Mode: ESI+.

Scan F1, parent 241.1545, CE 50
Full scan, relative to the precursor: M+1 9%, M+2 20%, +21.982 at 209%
70.065 999 C4H8N+
72.081 586 C4H10N+
82.065 986 C5H8N+
86.096 302 C5H12N+
195.150 688 C11H19N2O+ loss of CH2O2
205.987 305
Likely formula C12H20N2O3 ([M+H]+, ion C12H21N2O3+). Likely class: Carboxylic acids and derivatives. Confidence 0.82. RT 968 s.
Structure candidates for C12H20N2O3 [M+H]+, most likely first: CCC(C)C(NC(=O)C1=NCCCC1)C(=O)O (in silico): 11%; CC(C)CC(NC(=O)C1=NCCCC1)C(=O)O (in silico): 3%; something else: 86%

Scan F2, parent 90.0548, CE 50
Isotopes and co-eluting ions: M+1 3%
44.049 999 C2H6N+ loss of CH2O2
90.055 40 C3H8NO2+ (precursor)
Tentatively Alanine, CC(N)C(=O)O (C3H7NO2, [M+H]+). Confidence 0.51. RT 968 s.
Structure candidates for C3H7NO2 [M+H]+, most likely first: Alanine, CC(N)C(=O)O: 51%; Sarcosine, CNCC(=O)O: 13%; something else: 36%

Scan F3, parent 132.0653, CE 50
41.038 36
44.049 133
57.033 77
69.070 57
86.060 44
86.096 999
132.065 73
Composition C5H10NO3+; not identified further. Some main peaks are unassigned, so the spectrum may be mixed. The spectrum may be mixed. RT 968 s.

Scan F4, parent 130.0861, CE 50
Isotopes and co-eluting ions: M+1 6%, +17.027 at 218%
56.049 49 C3H6N+ loss of C3H6O2
84.044 191 C4H6NO+ loss of C2H6O
84.081 999 C5H10N+ loss of CH2O2
130.086 229 C6H12NO2+ (precursor)
Tentatively Pipecolic acid, O=C(O)C1CCCCN1 (C6H11NO2, [M+H]+). Likely class: Carboxylic acids and derivatives. Confidence 0.70. RT 969 s.
Structure candidates for C6H11NO2 [M+H]+, most likely first: Pipecolic acid, O=C(O)C1CCCCN1: 70%; something else: 30%

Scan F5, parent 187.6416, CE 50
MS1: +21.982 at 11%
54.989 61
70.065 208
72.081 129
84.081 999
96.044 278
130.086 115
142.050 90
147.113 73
Likely multiply charged ion. Another ion of the same compound would help confirm this. Confidence 0.90. RT 969 s.

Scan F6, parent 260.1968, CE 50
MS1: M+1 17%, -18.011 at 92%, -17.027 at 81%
84.044 136 C4H6NO+
84.081 999 C5H10N+
85.084 102
86.097 222 C5H12N+
106.085 50
129.102 94 C6H13N2O+
130.086 90 C6H12NO2+
147.112 99 C6H15N2O2+
188.840 54
203.249 58
Tentatively H-Lys-Leu-OH, CC(C)CC(NC(=O)C(N)CCCCN)C(=O)O or a related isomer (C12H25N3O3, [M+H]+). Likely class: Carboxylic acids and derivatives. Confidence 0.55. RT 969 s.
Structure candidates for C12H25N3O3 [M+H]+, most likely first: H-Lys-Leu-OH, CC(C)CC(NC(=O)C(N)CCCCN)C(=O)O: 55%; Lysyl-Isoleucine, CCC(C)C(NC(=O)C(N)CCCCN)C(=O)O: 4%; something else: 41%

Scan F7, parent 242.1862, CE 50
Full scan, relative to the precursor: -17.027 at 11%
84.081 383 C5H10N+
85.040 128 C3H5N2O+
86.096 221 C5H12N+
97.911 107
141.103 189 C7H13N2O+
196.061 999
197.165 142 C11H21N2O+ loss of CH3NO
225.160 311 C12H21N2O2+ loss of NH3
Composition C12H24N3O2+; not identified further. A better scan would help confirm this. Confidence 0.91. RT 970 s.

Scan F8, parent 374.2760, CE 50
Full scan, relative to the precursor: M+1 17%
72.081 102 C4H10N+
84.081 999 C5H10N+
101.108 47 C5H13N2+
129.102 453 C6H13N2O+
130.086 116 C6H12NO2+
138.128 33
147.113 110 C6H15N2O2+
183.150 50 C10H19N2O+
228.171 35
246.182 34
Tentatively lysylvalyllysine, CC(C)C(NC(=O)C(N)CCCCN)C(=O)NC(CCCCN)C(=O)O or a related isomer (C17H35N5O4, [M+H]+). Likely class: Polypeptides. Confidence 0.52. RT 970 s.
Structure candidates for C17H35N5O4 [M+H]+, most likely first: lysylvalyllysine, CC(C)C(NC(=O)C(N)CCCCN)C(=O)NC(CCCCN)C(=O)O: 52%; something else: 48%

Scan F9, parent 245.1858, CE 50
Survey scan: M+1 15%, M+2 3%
69.070 55 C5H9+
70.065 545 C4H8N+
84.081 63 C5H10N+
86.096 999 C5H12N+
105.141 32
181.098 35
Tentatively H-Leu-Ile-OH, CCC(C)C(NC(=O)C(N)CC(C)C)C(=O)O or a related isomer (C12H24N2O3, [M+H]+). Likely class: Carboxylic acids and derivatives. Confidence 0.57. RT 970 s.

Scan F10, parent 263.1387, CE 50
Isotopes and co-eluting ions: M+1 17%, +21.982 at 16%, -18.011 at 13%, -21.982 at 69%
56.049 44 C3H6N+
70.065 999 C4H8N+
86.097 54 C5H12N+
142.860 36
Best ion formula, uncertain: C14H19N2O3+. Confidence 0.80. RT 970 s.

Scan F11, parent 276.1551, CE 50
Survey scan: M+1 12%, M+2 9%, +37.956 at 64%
70.066 87 C4H8N+
84.081 999 C5H10N+
95.926 77
120.951 77
169.833 77
204.937 71
264.159 78
Likely formula C11H21N3O5 ([M+H]+, ion C11H22N3O5+). Likely class: Carboxylic acids and derivatives. A better scan would help confirm this. Confidence 0.93. RT 970 s.
Structure candidates for C11H21N3O5 [M+H]+, most likely first: lysylglutamic acid, NCCCCC(N)C(=O)NC(CCC(=O)O)C(=O)O: 48%; gamma-Glutamyllysine, NCCCCC(NC(=O)CCC(N)C(=O)O)C(=O)O: 3%; something else: 49%

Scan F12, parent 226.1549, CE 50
70.065 920 C4H8N+
84.081 447 C5H10N+
119.061 372 C7H7N2+
122.071 399 C6H8N3+
125.071 530 C6H9N2O+
134.071 515
136.087 297 C7H10N3+ loss of C4H10O2
147.056 421
164.082 594 C8H10N3O+ loss of C3H10O
180.077 473
209.128 999 C11H17N2O2+ loss of NH3
Best ion formula, uncertain: C11H20N3O2+. A better scan would help confirm this. Confidence 0.80. The spectrum may be mixed. RT 971 s.

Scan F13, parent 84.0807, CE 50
44.994 16
56.049 219 C3H6N+ loss of C2H4
84.081 999 C5H10N+ (precursor)
Likely formula C5H9N ([M+H]+, ion C5H10N+). A better scan would help confirm this. Confidence 0.82. RT 971 s.
Structure candidates, most likely first: Pentanenitrile, CCCCC#N as [M+H]+: 17%; Prolinol, OCC1CCCN1 as [M+H-H2O]+: 3%; something else: 80%

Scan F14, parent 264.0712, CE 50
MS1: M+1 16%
70.065 999 C4H8N+
71.069 336
84.044 352 C4H6NO+
106.951 254
130.050 576 C5H8NO3+
171.962 212
Likely formula C9H13NO8 ([M+H]+, ion C9H14NO8+). A better scan would help confirm this. Confidence 0.78. RT 971 s.

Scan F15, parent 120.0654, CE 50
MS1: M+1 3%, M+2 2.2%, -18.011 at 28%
56.049 577 C3H6N+ loss of CH2O2 + H2O
57.033 70 C3H5O+ loss of CH5NO2
74.060 599 C3H8NO+ loss of CH2O2
77.038 60
84.045 37
91.054 86
93.070 143
95.049 32
102.055 124 C4H8NO2+ loss of H2O
103.054 999
Composition C4H10NO3+; not identified further. Likely class: Carboxylic acids and derivatives. Confidence 1.00. RT 972 s.

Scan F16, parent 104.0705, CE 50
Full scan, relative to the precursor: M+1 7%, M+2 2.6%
56.049 999 C3H6N+ loss of CH4O2
57.033 75 C3H5O+ loss of CH5NO
58.065 148 C3H8N+ loss of CH2O2
61.011 587
69.033 77 C4H5O+ loss of H2O + NH3
80.075 39
86.060 48 C4H8NO+ loss of H2O
87.044 101 C4H7O2+ loss of NH3
104.071 89 C4H10NO2+ (precursor)
Likely formula C4H9NO2 ([M+H]+, ion C4H10NO2+). Confidence 0.86. RT 972 s.
Structure candidates for C4H9NO2 [M+H]+, most likely first: (3-aminooxetan-3-yl)methanol, NC1(CO)COC1: 11%; something else: 89%

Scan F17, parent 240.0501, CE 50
50.034 119
65.013 140
84.081 160
108.044 197 C6H6NO+
119.060 206
154.050 699 C7H8NO3+ loss of C3H2O3
182.045 319 C8H8NO4+ loss of C2H2O2
196.059 262 C9H10NO4+ loss of CO2
231.242 144
240.051 999 C10H10NO6+ (precursor)
Likely formula C10H9NO6 ([M+H]+, ion C10H10NO6+). Confidence 0.72. RT 972 s.

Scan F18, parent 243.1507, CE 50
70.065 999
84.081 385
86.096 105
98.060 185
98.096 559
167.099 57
By mass alone: 98.096 C6H12N+, 98.060 C5H8NO+, 86.096 C5H12N+, 84.081 C5H10N+, 70.065 C4H8N+. Possible markers: 84.081 (lysine or pipecolate immonium), 70.065 (proline immonium). No formula scored well. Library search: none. The spectrum may be mixed. RT 972 s.

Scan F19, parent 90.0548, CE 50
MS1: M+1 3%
44.049 999 C2H6N+ loss of CH2O2
90.055 43 C3H8NO2+ (precursor)
Tentatively Alanine, CC(N)C(=O)O (C3H7NO2, [M+H]+). Likely class: Carboxylic acids and derivatives. Confidence 0.51. RT 973 s.
Structure candidates for C3H7NO2 [M+H]+, most likely first: Alanine, CC(N)C(=O)O: 51%; Sarcosine, CNCC(=O)O: 13%; something else: 36%

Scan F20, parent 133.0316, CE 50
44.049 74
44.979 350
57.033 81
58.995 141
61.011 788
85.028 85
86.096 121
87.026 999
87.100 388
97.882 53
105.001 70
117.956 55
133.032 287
Losses from the precursor: CH2O2 to 87.026. By mass alone: 85.028 C4H5O2+, 57.033 C3H5O+. No formula scored well. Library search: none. The spectrum may be mixed. RT 973 s.

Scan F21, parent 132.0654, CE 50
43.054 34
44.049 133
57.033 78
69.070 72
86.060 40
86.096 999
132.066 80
Composition C5H10NO3+; not identified further. Some main peaks are unassigned, so the spectrum may be mixed. The spectrum may be mixed. RT 973 s.

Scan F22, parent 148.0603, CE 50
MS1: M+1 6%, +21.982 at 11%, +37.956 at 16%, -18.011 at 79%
53.950 61
56.049 171 C3H6N+ loss of C2H4O4
84.044 999 C4H6NO+ loss of CH2O2 + H2O
84.081 160
85.084 291
102.055 192 C4H8NO2+ loss of CH2O2
130.050 71 C5H8NO3+ loss of H2O
131.090 95
[M+H]+ of C5H9NO4; probably glutamic acid, NC(CCC(=O)O)C(=O)O or a near isomer. Likely class: Carboxylic acids and derivatives. Confidence 0.71. RT 973 s.
Structure candidates for C5H9NO4 [M+H]+, most likely first: glutamic acid, NC(CCC(=O)O)C(=O)O: 44%; something else: 56%

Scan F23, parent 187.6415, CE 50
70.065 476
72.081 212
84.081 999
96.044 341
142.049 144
No formula scored well. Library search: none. The spectrum may be mixed. RT 974 s.

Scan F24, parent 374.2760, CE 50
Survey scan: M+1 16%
72.081 104 C4H10N+
84.081 999 C5H10N+
129.102 539 C6H13N2O+
130.086 102 C6H12NO2+
138.127 34
147.113 103 C6H15N2O2+
183.149 53 C10H19N2O+
228.170 37
246.182 45 C11H24N3O3+
Tentatively lysylvalyllysine, CC(C)C(NC(=O)C(N)CCCCN)C(=O)NC(CCCCN)C(=O)O or a related isomer (C17H35N5O4, [M+H]+). Likely class: Polypeptides. Confidence 0.52. RT 975 s.
Structure candidates for C17H35N5O4 [M+H]+, most likely first: lysylvalyllysine, CC(C)C(NC(=O)C(N)CCCCN)C(=O)NC(CCCCN)C(=O)O: 52%; something else: 48%

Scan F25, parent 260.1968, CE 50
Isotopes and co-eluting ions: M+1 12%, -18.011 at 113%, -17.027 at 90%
84.081 999 C5H10N+
86.096 202 C5H12N+
128.988 75
130.086 164 C6H12NO2+
147.113 137 C6H15N2O2+
148.021 80
244.165 80 C11H22N3O3+ loss of CH4
Tentatively H-Lys-Leu-OH, CC(C)CC(NC(=O)C(N)CCCCN)C(=O)O or a related isomer (C12H25N3O3, [M+H]+). Confidence 0.55. RT 975 s.
Structure candidates for C12H25N3O3 [M+H]+, most likely first: H-Lys-Leu-OH, CC(C)CC(NC(=O)C(N)CCCCN)C(=O)O: 55%; Lysyl-Isoleucine, CCC(C)C(NC(=O)C(N)CCCCN)C(=O)O: 4%; something else: 41%

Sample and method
Species: Escherichia coli
MS platform: Thermo Orbitrap Exploris 240
Material: culture supernatant
Dose: 4x MIC
Time: 0 h
Strain: clinical isolate
Data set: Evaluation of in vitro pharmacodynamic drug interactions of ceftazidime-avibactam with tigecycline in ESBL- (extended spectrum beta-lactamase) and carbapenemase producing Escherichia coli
